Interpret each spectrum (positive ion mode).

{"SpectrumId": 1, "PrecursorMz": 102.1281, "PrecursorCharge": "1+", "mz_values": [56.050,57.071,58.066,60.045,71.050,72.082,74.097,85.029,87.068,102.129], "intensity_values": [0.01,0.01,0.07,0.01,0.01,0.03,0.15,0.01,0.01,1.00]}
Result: [M+H]+ of C6H15N, probably Triethylamine, CCN(CC)CC. tR 8.2 min. CE 30.
Assigned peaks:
- 102.129 = C6H16N+ precursor
- 74.097 = C4H12N+ loss of C2H4
- 72.082 = C4H10N+ loss of C2H6
- 58.066 = C3H8N+ loss of C3H8
- 57.071 = C4H9+ loss of C2H7N
Structure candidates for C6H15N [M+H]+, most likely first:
- 76% Triethylamine, CCN(CC)CC
- 24% not listed

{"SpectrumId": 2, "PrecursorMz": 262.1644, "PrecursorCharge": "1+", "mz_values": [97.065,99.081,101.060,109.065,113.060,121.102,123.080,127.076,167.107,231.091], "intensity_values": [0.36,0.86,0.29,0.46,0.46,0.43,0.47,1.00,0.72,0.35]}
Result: Ion formula probably C12H24NO5+. tR 8.2 min. CE 30.
Assigned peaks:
- 167.107 = C10H15O2+ loss of C2H9NO3
- 127.076 = C7H11O2+ loss of C5H13NO3
- 123.080 = C8H11O+ loss of C4H13NO4
- 121.102 = C9H13+ loss of C3H11NO5
- 113.060 = C6H9O2+ loss of C6H15NO3
- 109.065 = C7H9O+ loss of C5H15NO4
- 101.060 = C5H9O2+ loss of C7H15NO3
- 99.081 = C6H11O+ loss of C6H13NO4
- 97.065 = C6H9O+ loss of C6H15NO4

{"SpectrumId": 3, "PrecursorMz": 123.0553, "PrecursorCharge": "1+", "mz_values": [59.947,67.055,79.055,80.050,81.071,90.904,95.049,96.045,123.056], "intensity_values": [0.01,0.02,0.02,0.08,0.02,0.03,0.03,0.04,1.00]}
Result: [M+H]+ of C6H6N2O; probably Nicotinamide, NC(=O)c1cccnc1 or a near isomer. tR 8.2 min. CE 30.
Assigned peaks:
- 123.056 = C6H7N2O+ precursor
- 96.045 = C5H6NO+ loss of HCN
- 80.050 = C5H6N+ loss of HNCO
- 67.055 = C5H7+ loss of CN2O
Structure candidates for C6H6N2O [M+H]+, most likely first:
- 44% Nicotinamide, NC(=O)c1cccnc1
- 5% Isonicotinamide, NC(=O)c1ccncc1
- 51% not listed

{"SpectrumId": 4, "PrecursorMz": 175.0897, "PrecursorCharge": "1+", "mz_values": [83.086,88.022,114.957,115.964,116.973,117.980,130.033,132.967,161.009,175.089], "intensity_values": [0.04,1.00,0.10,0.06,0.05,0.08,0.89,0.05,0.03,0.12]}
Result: Ion C7H15N2OS+, likely [M+H]+ of C7H14N2OS; structure open. tR 8.2 min. CE 30.
Assigned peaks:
- 175.089 = C7H15N2OS+ precursor
- 130.033 = C5H8NOS+ loss of C2H7N
- 88.022 = C3H6NS+ loss of C4H9NO
- 83.086 = C6H11+ loss of CH4N2OS
Structure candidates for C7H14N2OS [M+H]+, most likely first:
- 37% N,N-dimethylmorpholine-4-carbothioamide, CN(C)C(=S)N1CCOCC1
- 63% not listed

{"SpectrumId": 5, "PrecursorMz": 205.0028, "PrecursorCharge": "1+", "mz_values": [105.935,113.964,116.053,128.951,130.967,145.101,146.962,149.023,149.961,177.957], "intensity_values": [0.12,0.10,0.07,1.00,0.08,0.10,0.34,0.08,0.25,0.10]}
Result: Reads as inorganic or metal-containing ion. tR 8.2 min. CE 30.

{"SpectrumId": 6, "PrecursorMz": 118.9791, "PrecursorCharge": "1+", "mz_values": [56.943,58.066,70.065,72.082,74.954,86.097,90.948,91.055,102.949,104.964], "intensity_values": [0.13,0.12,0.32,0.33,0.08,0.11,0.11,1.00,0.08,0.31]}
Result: Reads as inorganic or metal-containing ion. This scan alone may not settle the call. tR 8.2 min. CE 30.

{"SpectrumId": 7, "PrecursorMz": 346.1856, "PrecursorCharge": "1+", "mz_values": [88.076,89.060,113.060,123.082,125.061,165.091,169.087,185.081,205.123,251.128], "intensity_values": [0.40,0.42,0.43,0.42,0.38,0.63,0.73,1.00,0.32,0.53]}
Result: Ion formula probably C16H28NO7+. This scan alone may not settle the call. tR 8.3 min. CE 30.
Assigned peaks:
- 251.128 = C14H19O4+ loss of C2H9NO3
- 205.123 = C13H17O2+ loss of C3H11NO5
- 185.081 = C9H13O4+ loss of C7H15NO3
- 169.087 = C9H13O3+ loss of C7H15NO4
- 165.091 = C10H13O2+ loss of C6H15NO5
- 125.061 = C7H9O2+
- 123.082 = C8H11O+
- 113.060 = C6H9O2+
- 89.060 = C4H9O2+
- 88.076 = C4H10NO+

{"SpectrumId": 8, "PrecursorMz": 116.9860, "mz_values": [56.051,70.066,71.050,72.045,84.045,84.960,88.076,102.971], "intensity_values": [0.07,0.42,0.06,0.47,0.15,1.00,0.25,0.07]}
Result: Mass differences fit CH4O to 84.960. tR 8.3 min. CE 30.

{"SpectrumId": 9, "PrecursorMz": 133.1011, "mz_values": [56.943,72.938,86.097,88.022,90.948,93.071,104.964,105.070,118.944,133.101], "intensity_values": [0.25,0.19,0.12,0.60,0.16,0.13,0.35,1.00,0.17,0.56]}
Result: Mass differences fit C2H4 to 105.070. Fragments with one fitting formula: 105.070 C8H9+, 93.071 C7H9+. tR 8.3 min. CE 30.

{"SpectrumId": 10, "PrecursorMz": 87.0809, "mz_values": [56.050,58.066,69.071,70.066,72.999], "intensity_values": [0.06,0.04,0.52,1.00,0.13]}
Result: Mass differences fit H2O to 69.071. Fragments with one fitting formula: 69.071 C5H9+, 56.050 C3H6N+. tR 8.3 min. CE 30.

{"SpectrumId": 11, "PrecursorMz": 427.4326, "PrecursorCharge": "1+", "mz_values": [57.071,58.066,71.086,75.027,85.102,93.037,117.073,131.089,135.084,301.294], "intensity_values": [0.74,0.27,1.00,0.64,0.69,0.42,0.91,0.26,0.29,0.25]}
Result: Fragments with one fitting formula: 85.102 C6H13+, 71.086 C5H11+, 58.066 C3H8N+. tR 8.3 min. CE 30.

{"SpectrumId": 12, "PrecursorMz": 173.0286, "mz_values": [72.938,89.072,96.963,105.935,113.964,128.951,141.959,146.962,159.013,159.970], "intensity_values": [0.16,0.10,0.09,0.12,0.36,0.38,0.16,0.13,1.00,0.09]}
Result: Reads as inorganic or metal-containing ion. tR 8.3 min. CE 30.

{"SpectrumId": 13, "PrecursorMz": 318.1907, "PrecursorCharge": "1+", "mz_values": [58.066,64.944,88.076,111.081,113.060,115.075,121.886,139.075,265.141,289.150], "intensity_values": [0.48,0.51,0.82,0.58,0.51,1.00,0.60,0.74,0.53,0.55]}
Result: Ion formula probably C15H28NO6+. tR 8.3 min. CE 30.
Assigned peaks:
- 139.075 = C8H11O2+ loss of C7H17NO4
- 115.075 = C6H11O2+
- 113.060 = C6H9O2+
- 111.081 = C7H11O+
- 88.076 = C4H10NO+
- 58.066 = C3H8N+

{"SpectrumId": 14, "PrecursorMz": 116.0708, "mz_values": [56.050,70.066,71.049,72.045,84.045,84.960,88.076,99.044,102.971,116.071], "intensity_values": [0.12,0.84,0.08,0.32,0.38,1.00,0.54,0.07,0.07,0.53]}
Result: Ion C5H10NO2+, likely [M+H]+ of C5H9NO2; structure open. tR 8.3 min. CE 30.
Assigned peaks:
- 116.071 = C5H10NO2+ precursor
- 99.044 = C5H7O2+ loss of NH3
- 88.076 = C4H10NO+ loss of CO
- 84.045 = C4H6NO+ loss of CH4O
- 72.045 = C3H6NO+ loss of C2H4O
- 71.049 = C4H7O+ loss of CH3NO
- 70.066 = C4H8N+ loss of CH2O2
- 56.050 = C3H6N+ loss of C2H4O2

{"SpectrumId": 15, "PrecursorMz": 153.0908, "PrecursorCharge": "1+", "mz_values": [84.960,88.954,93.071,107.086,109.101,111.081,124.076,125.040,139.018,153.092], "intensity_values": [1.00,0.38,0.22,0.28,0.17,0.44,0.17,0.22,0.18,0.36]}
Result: Ion C9H13O2+, likely [M+H]+ of C9H12O2; structure open. tR 8.3 min. CE 30.

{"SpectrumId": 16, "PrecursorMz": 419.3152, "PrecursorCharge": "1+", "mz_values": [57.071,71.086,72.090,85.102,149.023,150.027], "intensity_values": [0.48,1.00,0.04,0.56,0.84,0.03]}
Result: Ion C26H43O4+, likely [M+H]+ of C26H42O4; structure open. This spectrum alone may not be enough to confirm it. tR 8.3 min. CE 30.
Assigned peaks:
- 149.023 = C8H5O3+
- 85.102 = C6H13+
- 71.086 = C5H11+
- 57.071 = C4H9+

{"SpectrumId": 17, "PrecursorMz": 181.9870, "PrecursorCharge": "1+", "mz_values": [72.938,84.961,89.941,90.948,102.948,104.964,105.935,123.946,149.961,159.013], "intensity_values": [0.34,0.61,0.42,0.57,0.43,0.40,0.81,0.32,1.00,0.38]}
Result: Reads as inorganic or metal-containing ion. tR 8.3 min. CE 30.

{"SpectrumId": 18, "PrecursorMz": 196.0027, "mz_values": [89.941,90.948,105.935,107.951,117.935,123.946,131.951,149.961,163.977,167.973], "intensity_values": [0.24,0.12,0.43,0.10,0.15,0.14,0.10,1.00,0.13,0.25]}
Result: Reads as inorganic or metal-containing ion. tR 8.3 min. CE 30.

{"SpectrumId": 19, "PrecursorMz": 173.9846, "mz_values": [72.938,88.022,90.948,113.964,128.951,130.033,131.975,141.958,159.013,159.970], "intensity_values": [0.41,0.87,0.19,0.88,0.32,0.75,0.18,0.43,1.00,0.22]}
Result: Reads as inorganic or metal-containing ion. tR 8.3 min. CE 30.

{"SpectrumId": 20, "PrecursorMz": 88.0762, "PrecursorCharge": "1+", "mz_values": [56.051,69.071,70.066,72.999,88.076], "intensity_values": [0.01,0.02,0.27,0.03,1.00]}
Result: The ion is C4H10NO+. tR 8.3 min. CE 30.
Assigned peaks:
- 88.076 = C4H10NO+ precursor
- 70.066 = C4H8N+ loss of H2O
- 56.051 = C3H6N+ loss of CH4O
Structure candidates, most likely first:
- 28% Diethanolamine, OCCNCCO as [M+H-H2O]+
- 5% 1,2-dimethylaziridin-2-ol, CN1CC1(C)O as [M+H]+
- 4% 2-(1-Aziridinyl)ethanol, OCCN1CC1 as [M+H]+
- 63% not listed

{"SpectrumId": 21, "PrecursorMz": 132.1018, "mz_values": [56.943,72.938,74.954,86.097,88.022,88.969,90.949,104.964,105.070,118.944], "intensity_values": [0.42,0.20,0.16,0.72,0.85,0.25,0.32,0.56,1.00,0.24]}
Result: The ion is C6H14NO2+. Some main peaks are unassigned, so the spectrum may be mixed. tR 8.3 min. CE 30.

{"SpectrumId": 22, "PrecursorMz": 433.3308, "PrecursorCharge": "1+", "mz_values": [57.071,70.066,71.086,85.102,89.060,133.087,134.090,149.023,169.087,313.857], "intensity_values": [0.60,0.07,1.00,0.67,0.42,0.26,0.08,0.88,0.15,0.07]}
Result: Ion C27H45O4+, likely [M+H]+ of C27H44O4; structure open. tR 8.4 min. CE 30.
Assigned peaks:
- 169.087 = C9H13O3+
- 149.023 = C8H5O3+
- 85.102 = C6H13+
- 71.086 = C5H11+
- 57.071 = C4H9+
Structure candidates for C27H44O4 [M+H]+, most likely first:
- 14% CC(C)CCCCCCCOC(=O)c1ccccc1C(=O)OCCCCCCC(C)C
- 9% 2-O-decyl 1-O-nonyl benzene-1,2-dicarboxylate, CCCCCCCCCCOC(=O)c1ccccc1C(=O)OCCCCCCCCC
- 77% not listed

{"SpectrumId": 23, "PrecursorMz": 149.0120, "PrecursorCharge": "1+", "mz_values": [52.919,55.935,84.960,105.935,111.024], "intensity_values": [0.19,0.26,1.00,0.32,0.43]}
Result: Reads as inorganic or metal-containing ion. tR 8.4 min. CE 30.

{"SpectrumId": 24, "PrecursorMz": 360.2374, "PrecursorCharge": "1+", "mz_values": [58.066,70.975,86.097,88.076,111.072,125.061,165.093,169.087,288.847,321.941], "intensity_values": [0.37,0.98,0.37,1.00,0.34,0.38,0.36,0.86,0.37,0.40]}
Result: Ion formula probably C18H34NO6+. tR 8.4 min. CE 30.
Assigned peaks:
- 169.087 = C9H13O3+ loss of C9H21NO3
- 125.061 = C7H9O2+
- 88.076 = C4H10NO+
- 86.097 = C5H12N+
- 58.066 = C3H8N+

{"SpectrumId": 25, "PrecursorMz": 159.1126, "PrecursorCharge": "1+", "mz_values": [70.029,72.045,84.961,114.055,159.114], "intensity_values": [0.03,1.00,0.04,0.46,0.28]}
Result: Tentatively N,N-dimethylmorpholine-4-carboxamide, CN(C)C(=O)N1CCOCC1 (C7H14N2O2, [M+H]+). tR 8.4 min. CE 30.
Assigned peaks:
- 159.114 = C7H15N2O2+ precursor
- 114.055 = C5H8NO2+ loss of C2H7N
- 72.045 = C3H6NO+ loss of C4H9NO
Structure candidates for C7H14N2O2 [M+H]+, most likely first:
- 55% N,N-dimethylmorpholine-4-carboxamide, CN(C)C(=O)N1CCOCC1
- 45% not listed

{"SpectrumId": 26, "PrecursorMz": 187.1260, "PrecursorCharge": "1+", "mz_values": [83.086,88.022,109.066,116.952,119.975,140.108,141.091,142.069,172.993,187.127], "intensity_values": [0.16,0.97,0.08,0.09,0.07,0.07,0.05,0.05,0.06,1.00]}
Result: Tentatively 3-cyclohexyl-1,1-dimethylthiourea, CN(C)C(=S)NC1CCCCC1 (C9H18N2S, [M+H]+). This scan alone may not settle the call. tR 8.4 min. CE 30.
Assigned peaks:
- 187.127 = C9H19N2S+ precursor
- 142.069 = C7H12NS+ loss of C2H7N
- 88.022 = C3H6NS+ loss of C6H13N
- 83.086 = C6H11+ loss of C3H8N2S
Structure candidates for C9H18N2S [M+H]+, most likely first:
- 57% 3-cyclohexyl-1,1-dimethylthiourea, CN(C)C(=S)NC1CCCCC1
- 43% not listed

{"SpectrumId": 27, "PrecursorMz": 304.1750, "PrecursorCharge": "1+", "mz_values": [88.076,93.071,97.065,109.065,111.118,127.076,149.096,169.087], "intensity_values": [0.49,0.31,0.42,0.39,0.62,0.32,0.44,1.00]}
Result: Ion formula probably C14H26NO6+. tR 8.4 min. CE 30.
Assigned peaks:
- 169.087 = C9H13O3+ loss of C5H13NO3
- 127.076 = C7H11O2+ loss of C7H15NO4
- 111.118 = C8H15+ loss of C6H11NO6
- 109.065 = C7H9O+ loss of C7H17NO5
- 97.065 = C6H9O+
- 93.071 = C7H9+

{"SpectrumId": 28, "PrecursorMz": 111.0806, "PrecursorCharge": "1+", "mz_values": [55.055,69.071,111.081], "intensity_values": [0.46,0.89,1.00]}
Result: Ion C7H11O+, likely [M+H]+ of C7H10O; structure open. tR 8.4 min. CE 30.
Assigned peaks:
- 111.081 = C7H11O+ precursor
- 69.071 = C5H9+ loss of C2H2O
- 55.055 = C4H7+ loss of C3H4O

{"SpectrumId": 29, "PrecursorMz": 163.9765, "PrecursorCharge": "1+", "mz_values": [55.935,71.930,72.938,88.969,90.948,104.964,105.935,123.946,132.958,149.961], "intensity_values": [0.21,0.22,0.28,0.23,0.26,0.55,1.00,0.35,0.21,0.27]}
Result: Reads as inorganic or metal-containing ion. tR 8.4 min. CE 30.

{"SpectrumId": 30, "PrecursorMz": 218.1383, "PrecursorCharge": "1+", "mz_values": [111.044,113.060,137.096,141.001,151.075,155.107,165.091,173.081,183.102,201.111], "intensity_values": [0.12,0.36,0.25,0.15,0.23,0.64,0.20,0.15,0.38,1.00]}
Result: Ion C10H20NO4+, likely [M+NH4]+ of C10H16O4; structure open. tR 8.4 min. CE 30.
Assigned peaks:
- 183.102 = C10H15O3+ loss of H2O + NH3
- 173.081 = C8H13O4+ loss of C2H7N
- 165.091 = C10H13O2+ loss of 2 H2O + NH3
- 155.107 = C9H15O2+ loss of CH5NO2
- 137.096 = C9H13O+ loss of CH7NO3
- 113.060 = C6H9O2+ loss of C4H11NO2
- 111.044 = C6H7O2+ loss of C4H13NO2
Structure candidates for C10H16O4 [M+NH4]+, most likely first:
- 37% Camphoric acid, CC1(C(=O)O)CCC(C(=O)O)C1(C)C
- 5% 5,7-dioxodecanoic acid, CCCC(=O)CC(=O)CCCC(=O)O
- 3% 2-[1-(carboxymethyl)cyclohexyl]acetic acid, O=C(O)CC1(CC(=O)O)CCCCC1
- 55% not listed

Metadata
Organism: Homo sapiens
MS platform: Agilent 6545 QTOF
Material: breast cancer cells
Strain: MDA-MB-231
Genotype: KDM2B knockdown (shKDM2B)
Extract: 80% methanol
Sample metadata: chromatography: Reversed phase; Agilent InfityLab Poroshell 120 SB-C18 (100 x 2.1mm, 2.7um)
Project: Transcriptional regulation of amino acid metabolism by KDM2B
